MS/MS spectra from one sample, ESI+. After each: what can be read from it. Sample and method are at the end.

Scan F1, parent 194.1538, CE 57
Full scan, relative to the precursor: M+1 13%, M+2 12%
strong (>30%): 194.1538 [C12H20NO+ (precursor)]
medium (5-30%): 188.9244
weak (<5%): 55.0179 [C3H3O+ (loss of C9H17N)] 55.0544 [C4H7+ (loss of C8H13NO)] 56.0497 [C3H6N+ (loss of C9H14O)] 67.0543 [C5H7+ (loss of C7H13NO)] 69.0699 [C5H9+ (loss of C7H11NO)] 70.0651 [C4H8N+ (loss of C8H12O)] 79.0541 [C6H7+ (loss of C6H13NO)] 81.0701 [C6H9+ (loss of C6H11NO)] 82.0653 [C5H8N+ (loss of C7H12O)] 84.0443 [C4H6NO+ (loss of C8H14)] 84.0807 [C5H10N+ (loss of C7H10O)] 91.0541 [C7H7+ (loss of C5H13NO)] 93.0697 [C7H9+ (loss of C5H11NO)] 95.0491 [C6H7O+ (loss of C6H13N)] 95.0853 [C7H11+ (loss of C5H9NO)] 96.0806 [C6H10N+ (loss of C6H10O)] 98.0600 [C5H8NO+ (loss of C7H12)] 98.0969 [C6H12N+ (loss of C6H8O)] 107.0491 [C7H7O+ (loss of C5H13N)] 110.0589 110.0956 [C7H12N+ (loss of C5H8O)] 135.0444 136.9046 148.1117 [C10H14N+ (loss of C2H6O)] 170.9135
Assignment: The ion is C12H20NO+. (p = 0.99). Retention time: 10.8 min.

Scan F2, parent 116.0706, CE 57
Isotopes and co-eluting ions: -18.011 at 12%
strong (>30%): 70.0652 [C4H8N+ (loss of CH2O2)] 116.0706 [C5H10NO2+ (precursor)]
medium (5-30%): 61.9560 72.0442 [C3H6NO+ (loss of C2H4O)]
Assignment: C5H10NO2+; most likely C5H9NO2 as [M+H]+. No structure assigned. Likely class: Carboxylic acids and derivatives. (p = 0.84). Retention time: 10.9 min.
Chance of each structure for C5H9NO2 [M+H]+: 0.17 Proline, O=C(O)C1CCCN1 | 0.83 something else

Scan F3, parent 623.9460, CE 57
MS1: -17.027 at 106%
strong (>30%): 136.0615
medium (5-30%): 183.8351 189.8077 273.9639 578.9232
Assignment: Likely inorganic or metal-containing ion. (p = 0.65). Retention time: 10.8 min.

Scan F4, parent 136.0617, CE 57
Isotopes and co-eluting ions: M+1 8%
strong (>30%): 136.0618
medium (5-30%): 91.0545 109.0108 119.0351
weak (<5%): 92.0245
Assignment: The ion is C5H6N5+. Retention time: 10.9 min.

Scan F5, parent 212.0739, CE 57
strong (>30%): 53.0388 [C4H5+ (loss of C6H9NO2S)] 70.0652 [C4H8N+ pyrrolinium (proline/pyrrolidine immonium)] 95.0491 [C6H7O+ (loss of C4H7NOS)] 105.0446 141.0002 [C6H5O2S+ (piece *S(=O)(=O)c1ccccc1)] 212.0728 [C10H14NO2S+ (precursor)]
medium (5-30%): 51.0233 [C4H3+ (loss of C6H11NO2S)] 71.0729 77.0389 [C6H5+ phenyl] 170.0274 [C7H8NO2S+ (loss of C3H6)] 188.9249
Assignment: Likely 1-(benzenesulfonyl)pyrrolidine, O=S(=O)(c1ccccc1)N1CCCC1 (C10H13NO2S, [M+H]+). Likely class: Benzene and substituted derivatives. (p = 0.77). Retention time: 10.9 min.
Chance of each structure for C10H13NO2S [M+H]+: 0.77 1-(benzenesulfonyl)pyrrolidine, O=S(=O)(c1ccccc1)N1CCCC1 | 0.23 something else

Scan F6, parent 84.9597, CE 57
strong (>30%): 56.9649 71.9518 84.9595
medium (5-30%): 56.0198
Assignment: Likely inorganic or metal-containing ion. This scan alone may not settle the call. (p = 0.78). Retention time: 10.9 min.

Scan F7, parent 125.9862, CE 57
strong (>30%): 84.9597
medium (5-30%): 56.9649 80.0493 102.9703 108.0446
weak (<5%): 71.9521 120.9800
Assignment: Reads as calcium adduct ion (CaC3H4NO2+). (p = 0.65). Retention time: 10.9 min.

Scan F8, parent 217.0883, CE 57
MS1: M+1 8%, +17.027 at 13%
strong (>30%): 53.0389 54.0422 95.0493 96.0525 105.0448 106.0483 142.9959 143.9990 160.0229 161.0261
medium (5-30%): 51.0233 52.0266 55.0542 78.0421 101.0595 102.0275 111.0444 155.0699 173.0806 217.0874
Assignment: Reads as magnesium adduct ion (MgC4H16N3O4Na+). (p = 0.55). Retention time: 10.9 min.

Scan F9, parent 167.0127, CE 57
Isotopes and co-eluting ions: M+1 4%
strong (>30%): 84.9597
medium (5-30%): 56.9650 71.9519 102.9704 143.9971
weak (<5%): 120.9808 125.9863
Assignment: Likely inorganic or metal-containing ion. (p = 0.80). Retention time: 10.9 min.

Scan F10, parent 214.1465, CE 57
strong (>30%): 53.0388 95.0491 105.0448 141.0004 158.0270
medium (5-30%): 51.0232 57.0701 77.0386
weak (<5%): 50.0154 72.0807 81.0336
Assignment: Not annotated. The spectrum may be mixed. Retention time: 10.9 min.

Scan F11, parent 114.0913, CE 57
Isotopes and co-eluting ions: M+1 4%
strong (>30%): 114.0914 [C6H12NO+ (precursor)]
medium (5-30%): 68.0495 [C4H6N+ (loss of C2H6O)] 69.0700 [C5H9+ (loss of CH3NO)] 72.9372 79.0541 [C6H7+ (loss of H2O + NH3)] 90.9478
weak (<5%): 55.0544 [C4H7+ (loss of C2H5NO)] 96.0808 [C6H10N+ (loss of H2O)] 97.0654 [C6H9O+ (loss of NH3)]
Assignment: C6H12NO+; most likely C6H11NO as [M+H]+. No structure assigned. (p = 0.81). Retention time: 10.9 min.
Chance of each structure: 0.30 Caprolactam, OC1=NCCCCC1 as [M+H]+ | 0.06 Aminocaproic acid, NCCCCCC(=O)O as [M+H-H2O]+ | 0.64 something else

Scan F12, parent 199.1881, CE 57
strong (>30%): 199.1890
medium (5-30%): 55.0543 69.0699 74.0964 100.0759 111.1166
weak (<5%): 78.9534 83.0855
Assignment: By mass alone: 74.0964 C4H12N+. Retention time: 10.8 min.

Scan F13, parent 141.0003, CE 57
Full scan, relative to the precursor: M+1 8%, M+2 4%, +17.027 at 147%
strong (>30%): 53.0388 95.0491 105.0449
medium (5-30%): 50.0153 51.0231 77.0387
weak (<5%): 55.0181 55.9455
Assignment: The ion is C6H5O2S+. Possibly formed in the source. Much of the strong signal is not assigned to this ion. Retention time: 10.9 min.

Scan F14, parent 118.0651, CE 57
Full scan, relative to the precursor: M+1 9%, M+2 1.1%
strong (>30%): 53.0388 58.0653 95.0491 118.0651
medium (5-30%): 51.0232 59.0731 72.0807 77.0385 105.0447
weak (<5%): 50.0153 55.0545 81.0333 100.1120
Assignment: The ion is C8H8N+. Retention time: 10.9 min.

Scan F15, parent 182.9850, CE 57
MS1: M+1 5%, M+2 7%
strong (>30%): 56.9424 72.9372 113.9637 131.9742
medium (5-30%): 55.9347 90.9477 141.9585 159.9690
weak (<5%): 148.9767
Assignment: Likely inorganic or metal-containing ion. (p = 0.80). Retention time: 10.9 min.

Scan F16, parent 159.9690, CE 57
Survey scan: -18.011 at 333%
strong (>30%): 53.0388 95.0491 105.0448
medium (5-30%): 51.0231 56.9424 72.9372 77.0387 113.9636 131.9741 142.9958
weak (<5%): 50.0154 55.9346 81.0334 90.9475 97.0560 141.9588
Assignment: Reads as iron adduct ion (FeC3H6NO3+). This scan alone may not settle the call. (p = 0.95). Retention time: 10.9 min.

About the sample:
MS platform: Thermo Q Exactive HF hybrid Orbitrap
Study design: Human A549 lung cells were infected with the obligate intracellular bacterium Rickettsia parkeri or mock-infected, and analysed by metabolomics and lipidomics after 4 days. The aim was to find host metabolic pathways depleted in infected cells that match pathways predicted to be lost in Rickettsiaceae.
Sample: run type: blank
Title: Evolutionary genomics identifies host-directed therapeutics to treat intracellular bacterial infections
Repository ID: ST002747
